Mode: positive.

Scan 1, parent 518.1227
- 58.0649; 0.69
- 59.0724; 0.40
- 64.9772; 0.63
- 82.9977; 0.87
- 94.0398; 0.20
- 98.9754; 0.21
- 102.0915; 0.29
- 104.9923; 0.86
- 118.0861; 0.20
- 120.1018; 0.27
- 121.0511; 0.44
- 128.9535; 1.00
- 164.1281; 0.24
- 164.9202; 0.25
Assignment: By mass alone: 164.1281 C7H18NO3+, 120.1018 C5H14NO2+, 118.0861 C5H12NO2+, 102.0915 C5H12NO+, 94.0398 C4H4N3+, 58.0649 C3H8N+. RT = 113 s

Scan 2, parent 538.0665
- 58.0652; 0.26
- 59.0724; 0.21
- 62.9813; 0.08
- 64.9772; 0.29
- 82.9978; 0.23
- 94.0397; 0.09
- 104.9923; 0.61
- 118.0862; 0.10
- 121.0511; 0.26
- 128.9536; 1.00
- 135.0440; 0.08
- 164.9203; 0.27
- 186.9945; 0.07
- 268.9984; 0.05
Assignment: By mass alone: 118.0862 C5H12NO2+, 94.0397 C4H4N3+, 58.0652 C3H8N+. RT = 102 s

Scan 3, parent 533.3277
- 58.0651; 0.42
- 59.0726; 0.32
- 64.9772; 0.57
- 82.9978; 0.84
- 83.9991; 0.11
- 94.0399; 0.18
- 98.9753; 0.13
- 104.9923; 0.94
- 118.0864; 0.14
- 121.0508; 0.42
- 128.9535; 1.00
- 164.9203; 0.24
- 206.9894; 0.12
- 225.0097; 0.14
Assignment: By mass alone: 118.0864 C5H12NO2+, 94.0399 C4H4N3+, 58.0651 C3H8N+. RT = 109 s

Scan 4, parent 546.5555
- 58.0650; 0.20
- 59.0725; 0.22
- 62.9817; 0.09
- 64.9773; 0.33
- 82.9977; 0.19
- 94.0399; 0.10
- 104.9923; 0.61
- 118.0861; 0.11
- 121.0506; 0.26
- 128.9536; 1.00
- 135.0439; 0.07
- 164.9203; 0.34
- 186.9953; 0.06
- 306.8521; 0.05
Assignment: By mass alone: 118.0861 C5H12NO2+, 94.0399 C4H4N3+, 58.0650 C3H8N+. RT = 102 s

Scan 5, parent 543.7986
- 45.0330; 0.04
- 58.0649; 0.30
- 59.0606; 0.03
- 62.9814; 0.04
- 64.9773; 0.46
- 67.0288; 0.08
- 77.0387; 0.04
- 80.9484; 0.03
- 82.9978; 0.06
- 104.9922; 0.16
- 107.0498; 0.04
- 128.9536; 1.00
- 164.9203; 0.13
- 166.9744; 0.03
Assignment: By mass alone: 67.0288 C3H3N2+, 58.0649 C3H8N+. RT = 106 s

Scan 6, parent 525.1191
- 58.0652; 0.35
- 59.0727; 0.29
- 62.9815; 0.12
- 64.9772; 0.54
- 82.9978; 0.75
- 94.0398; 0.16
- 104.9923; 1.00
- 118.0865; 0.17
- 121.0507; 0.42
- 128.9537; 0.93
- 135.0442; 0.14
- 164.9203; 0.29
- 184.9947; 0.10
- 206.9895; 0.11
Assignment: By mass alone: 118.0865 C5H12NO2+, 94.0398 C4H4N3+, 58.0652 C3H8N+. RT = 108 s

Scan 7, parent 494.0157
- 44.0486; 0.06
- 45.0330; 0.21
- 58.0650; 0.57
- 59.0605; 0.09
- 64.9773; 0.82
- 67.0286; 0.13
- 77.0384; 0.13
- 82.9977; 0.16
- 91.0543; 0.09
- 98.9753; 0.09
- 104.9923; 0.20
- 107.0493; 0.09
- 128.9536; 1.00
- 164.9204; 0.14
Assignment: By mass alone: 107.0493 C7H7O+, 91.0543 C7H7+, 77.0384 C6H5+, 59.0605 C2H7N2+, 58.0650 C3H8N+. RT = 113 s

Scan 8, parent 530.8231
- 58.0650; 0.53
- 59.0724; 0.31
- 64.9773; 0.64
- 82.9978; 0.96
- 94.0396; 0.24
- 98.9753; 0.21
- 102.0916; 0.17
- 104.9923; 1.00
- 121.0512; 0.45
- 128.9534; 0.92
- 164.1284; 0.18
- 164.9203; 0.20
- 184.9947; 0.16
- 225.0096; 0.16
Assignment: By mass alone: 164.1284 C7H18NO3+, 102.0916 C5H12NO+, 94.0396 C4H4N3+, 58.0650 C3H8N+. RT = 112 s

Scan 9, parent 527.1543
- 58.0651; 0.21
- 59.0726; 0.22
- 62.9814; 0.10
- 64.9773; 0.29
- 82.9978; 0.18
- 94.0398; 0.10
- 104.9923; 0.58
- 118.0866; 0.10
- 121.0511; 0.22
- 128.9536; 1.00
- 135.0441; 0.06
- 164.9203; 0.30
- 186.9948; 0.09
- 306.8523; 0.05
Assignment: By mass alone: 118.0866 C5H12NO2+, 94.0398 C4H4N3+, 58.0651 C3H8N+. RT = 101 s

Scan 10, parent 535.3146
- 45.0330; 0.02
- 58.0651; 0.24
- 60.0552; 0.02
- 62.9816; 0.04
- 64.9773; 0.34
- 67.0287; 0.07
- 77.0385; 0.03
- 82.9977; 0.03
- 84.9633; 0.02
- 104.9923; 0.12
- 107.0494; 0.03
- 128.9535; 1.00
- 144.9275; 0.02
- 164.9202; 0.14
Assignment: By mass alone: 67.0287 C3H3N2+, 58.0651 C3H8N+. RT = 103 s

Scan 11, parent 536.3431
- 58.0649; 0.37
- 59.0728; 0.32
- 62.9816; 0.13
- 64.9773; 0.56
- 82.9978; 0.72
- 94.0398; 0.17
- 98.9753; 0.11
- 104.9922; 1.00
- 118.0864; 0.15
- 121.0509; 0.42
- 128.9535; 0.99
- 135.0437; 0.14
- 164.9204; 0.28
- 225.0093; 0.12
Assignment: By mass alone: 118.0864 C5H12NO2+, 94.0398 C4H4N3+, 58.0649 C3H8N+. RT = 108 s

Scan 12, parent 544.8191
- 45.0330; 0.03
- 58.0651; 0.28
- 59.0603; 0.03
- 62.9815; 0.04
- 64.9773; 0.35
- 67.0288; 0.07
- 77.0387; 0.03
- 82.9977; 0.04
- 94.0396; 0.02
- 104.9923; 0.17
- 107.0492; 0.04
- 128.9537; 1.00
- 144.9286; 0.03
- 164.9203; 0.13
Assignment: By mass alone: 67.0288 C3H3N2+, 58.0651 C3H8N+. RT = 103 s

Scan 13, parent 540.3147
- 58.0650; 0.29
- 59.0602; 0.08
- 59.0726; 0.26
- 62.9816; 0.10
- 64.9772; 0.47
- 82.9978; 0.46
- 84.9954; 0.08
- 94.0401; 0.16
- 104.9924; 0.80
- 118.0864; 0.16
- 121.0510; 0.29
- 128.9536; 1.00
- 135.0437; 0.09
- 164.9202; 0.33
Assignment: By mass alone: 118.0864 C5H12NO2+, 94.0401 C4H4N3+, 59.0602 C2H7N2+, 58.0650 C3H8N+. RT = 105 s

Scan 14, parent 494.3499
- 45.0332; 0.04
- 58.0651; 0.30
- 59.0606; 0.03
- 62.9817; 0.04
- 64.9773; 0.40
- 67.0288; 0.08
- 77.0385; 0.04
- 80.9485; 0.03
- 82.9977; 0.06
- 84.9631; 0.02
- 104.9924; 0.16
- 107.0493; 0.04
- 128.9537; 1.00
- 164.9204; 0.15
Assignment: By mass alone: 67.0288 C3H3N2+, 58.0651 C3H8N+. RT = 104 s

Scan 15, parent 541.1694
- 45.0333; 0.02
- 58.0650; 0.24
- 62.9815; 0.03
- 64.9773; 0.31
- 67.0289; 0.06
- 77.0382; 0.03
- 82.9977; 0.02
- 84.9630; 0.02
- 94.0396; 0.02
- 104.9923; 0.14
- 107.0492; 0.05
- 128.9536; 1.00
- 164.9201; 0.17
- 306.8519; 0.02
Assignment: By mass alone: 67.0289 C3H3N2+, 58.0650 C3H8N+. RT = 101 s

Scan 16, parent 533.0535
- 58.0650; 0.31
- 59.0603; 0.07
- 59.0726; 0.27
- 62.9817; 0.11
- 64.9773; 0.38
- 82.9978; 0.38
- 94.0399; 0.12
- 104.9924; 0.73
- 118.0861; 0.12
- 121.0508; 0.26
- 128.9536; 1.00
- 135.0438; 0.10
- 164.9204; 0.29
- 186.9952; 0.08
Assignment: By mass alone: 118.0861 C5H12NO2+, 94.0399 C4H4N3+, 59.0603 C2H7N2+, 58.0650 C3H8N+. RT = 104 s

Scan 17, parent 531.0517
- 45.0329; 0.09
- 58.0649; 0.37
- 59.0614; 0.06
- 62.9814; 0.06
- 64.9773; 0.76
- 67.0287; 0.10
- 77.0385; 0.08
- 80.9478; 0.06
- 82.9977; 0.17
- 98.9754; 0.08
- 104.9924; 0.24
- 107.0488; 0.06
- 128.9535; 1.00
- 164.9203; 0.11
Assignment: By mass alone: 107.0488 C7H7O+, 77.0385 C6H5+, 67.0287 C3H3N2+, 58.0649 C3H8N+. RT = 110 s

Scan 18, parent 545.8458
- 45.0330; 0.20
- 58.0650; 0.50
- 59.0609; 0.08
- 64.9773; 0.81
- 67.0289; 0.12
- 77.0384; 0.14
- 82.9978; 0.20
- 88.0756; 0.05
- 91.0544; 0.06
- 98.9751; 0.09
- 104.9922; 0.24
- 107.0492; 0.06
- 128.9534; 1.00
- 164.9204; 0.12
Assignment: By mass alone: 107.0492 C7H7O+, 91.0544 C7H7+, 88.0756 C4H10NO+, 77.0384 C6H5+, 67.0289 C3H3N2+, 58.0650 C3H8N+. RT = 113 s

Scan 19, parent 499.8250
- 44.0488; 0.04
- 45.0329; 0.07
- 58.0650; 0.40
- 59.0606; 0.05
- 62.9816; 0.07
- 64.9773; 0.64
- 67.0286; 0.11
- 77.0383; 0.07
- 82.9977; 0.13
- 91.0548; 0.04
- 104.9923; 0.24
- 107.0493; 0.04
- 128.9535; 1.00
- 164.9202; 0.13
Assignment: By mass alone: 77.0383 C6H5+, 58.0650 C3H8N+. RT = 108 s

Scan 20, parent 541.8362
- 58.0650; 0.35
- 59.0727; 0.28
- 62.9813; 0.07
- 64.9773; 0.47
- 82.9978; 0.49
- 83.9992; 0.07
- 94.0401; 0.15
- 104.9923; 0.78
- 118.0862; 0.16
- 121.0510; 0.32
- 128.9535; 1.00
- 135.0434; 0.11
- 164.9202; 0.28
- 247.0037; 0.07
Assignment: By mass alone: 118.0862 C5H12NO2+, 94.0401 C4H4N3+, 58.0650 C3H8N+. RT = 106 s

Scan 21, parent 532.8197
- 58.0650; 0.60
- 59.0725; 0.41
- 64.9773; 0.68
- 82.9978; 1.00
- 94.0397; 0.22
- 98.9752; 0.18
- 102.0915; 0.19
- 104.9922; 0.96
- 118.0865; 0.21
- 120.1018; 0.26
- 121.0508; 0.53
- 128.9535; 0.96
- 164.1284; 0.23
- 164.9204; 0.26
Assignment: By mass alone: 164.1284 C7H18NO3+, 120.1018 C5H14NO2+, 118.0865 C5H12NO2+, 102.0915 C5H12NO+, 94.0397 C4H4N3+, 58.0650 C3H8N+. RT = 112 s

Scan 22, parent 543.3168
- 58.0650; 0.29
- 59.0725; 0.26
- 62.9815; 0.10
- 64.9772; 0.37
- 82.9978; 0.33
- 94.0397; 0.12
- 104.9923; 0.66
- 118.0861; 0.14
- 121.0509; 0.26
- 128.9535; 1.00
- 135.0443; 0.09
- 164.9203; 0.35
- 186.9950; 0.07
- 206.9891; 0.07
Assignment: By mass alone: 118.0861 C5H12NO2+, 94.0397 C4H4N3+, 58.0650 C3H8N+. RT = 103 s

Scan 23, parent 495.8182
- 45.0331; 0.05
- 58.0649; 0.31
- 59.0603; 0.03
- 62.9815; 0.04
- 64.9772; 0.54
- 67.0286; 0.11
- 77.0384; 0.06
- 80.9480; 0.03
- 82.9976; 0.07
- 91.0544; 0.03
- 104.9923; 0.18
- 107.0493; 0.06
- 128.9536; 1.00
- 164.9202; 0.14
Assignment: By mass alone: 107.0493 C7H7O+, 77.0384 C6H5+, 58.0649 C3H8N+. RT = 106 s

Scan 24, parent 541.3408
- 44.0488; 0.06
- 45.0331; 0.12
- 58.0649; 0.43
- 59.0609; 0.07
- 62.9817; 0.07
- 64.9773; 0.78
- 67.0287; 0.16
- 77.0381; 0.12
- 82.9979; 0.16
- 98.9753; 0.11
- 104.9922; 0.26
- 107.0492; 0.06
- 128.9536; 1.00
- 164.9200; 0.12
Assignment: By mass alone: 107.0492 C7H7O+, 67.0287 C3H3N2+, 59.0609 C2H7N2+, 58.0649 C3H8N+, 45.0331 C2H5O+. RT = 111 s

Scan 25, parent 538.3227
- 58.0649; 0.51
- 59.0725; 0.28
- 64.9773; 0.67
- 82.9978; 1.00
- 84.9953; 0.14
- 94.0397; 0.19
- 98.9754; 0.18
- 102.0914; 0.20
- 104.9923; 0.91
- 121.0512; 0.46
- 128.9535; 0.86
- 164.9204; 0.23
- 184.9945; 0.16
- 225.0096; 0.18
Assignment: By mass alone: 102.0914 C5H12NO+, 94.0397 C4H4N3+, 58.0649 C3H8N+. RT = 111 s

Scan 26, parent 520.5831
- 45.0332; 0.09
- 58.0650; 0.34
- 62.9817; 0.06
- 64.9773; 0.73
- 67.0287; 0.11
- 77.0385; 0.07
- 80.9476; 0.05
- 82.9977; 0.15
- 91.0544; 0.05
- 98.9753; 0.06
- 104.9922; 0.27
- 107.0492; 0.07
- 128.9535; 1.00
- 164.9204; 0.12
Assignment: By mass alone: 107.0492 C7H7O+, 77.0385 C6H5+, 67.0287 C3H3N2+, 58.0650 C3H8N+, 45.0332 C2H5O+. RT = 109 s

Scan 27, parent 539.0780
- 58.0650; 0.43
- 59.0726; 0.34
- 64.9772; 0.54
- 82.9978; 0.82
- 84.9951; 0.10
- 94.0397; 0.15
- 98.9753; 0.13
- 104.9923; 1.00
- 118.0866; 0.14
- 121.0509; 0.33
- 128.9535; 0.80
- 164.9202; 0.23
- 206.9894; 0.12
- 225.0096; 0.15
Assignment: By mass alone: 118.0866 C5H12NO2+, 94.0397 C4H4N3+, 58.0650 C3H8N+. RT = 110 s

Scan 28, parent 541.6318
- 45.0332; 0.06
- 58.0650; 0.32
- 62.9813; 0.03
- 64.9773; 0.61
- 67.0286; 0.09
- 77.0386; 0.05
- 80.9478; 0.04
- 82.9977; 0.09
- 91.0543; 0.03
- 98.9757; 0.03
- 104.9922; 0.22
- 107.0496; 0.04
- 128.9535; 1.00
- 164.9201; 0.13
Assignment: By mass alone: 67.0286 C3H3N2+, 58.0650 C3H8N+, 45.0332 C2H5O+. RT = 107 s

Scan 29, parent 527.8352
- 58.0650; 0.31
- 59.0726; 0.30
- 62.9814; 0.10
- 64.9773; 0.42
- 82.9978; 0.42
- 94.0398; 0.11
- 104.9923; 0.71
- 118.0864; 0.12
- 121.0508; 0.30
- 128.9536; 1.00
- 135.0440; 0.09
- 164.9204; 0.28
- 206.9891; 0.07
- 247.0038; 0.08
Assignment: By mass alone: 118.0864 C5H12NO2+, 94.0398 C4H4N3+, 58.0650 C3H8N+. RT = 105 s

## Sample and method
Source given for the study: Water
Material: river water passive sampler extract
Method: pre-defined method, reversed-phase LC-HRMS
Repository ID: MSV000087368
